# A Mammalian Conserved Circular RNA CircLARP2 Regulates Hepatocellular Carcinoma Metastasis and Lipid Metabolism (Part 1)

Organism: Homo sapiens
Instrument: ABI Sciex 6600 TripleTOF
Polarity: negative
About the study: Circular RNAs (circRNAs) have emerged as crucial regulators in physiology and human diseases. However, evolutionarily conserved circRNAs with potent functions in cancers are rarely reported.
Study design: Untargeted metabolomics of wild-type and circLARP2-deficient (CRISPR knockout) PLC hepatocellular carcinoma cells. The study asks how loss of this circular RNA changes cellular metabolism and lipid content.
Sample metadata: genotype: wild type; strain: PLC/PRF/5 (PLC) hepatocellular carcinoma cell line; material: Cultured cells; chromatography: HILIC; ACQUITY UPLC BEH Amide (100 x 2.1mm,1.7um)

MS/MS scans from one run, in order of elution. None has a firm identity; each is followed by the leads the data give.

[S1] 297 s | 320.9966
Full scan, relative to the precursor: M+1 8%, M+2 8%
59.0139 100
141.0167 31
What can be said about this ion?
Probably not a sample metabolite as such: salt cluster ion, C8H12O8Na2K-.

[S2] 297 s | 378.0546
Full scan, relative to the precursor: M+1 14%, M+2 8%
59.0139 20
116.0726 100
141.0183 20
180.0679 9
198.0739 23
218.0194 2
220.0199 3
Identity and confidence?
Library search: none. Formula: undetermined. Low-mass fragments fit 116.0726 C5H10NO2-, 59.0139 C2H3O2-.

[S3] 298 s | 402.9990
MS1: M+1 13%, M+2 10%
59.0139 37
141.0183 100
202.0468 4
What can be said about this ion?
Probably not a sample metabolite as such: salt cluster ion, C10H15O10Na3K-.
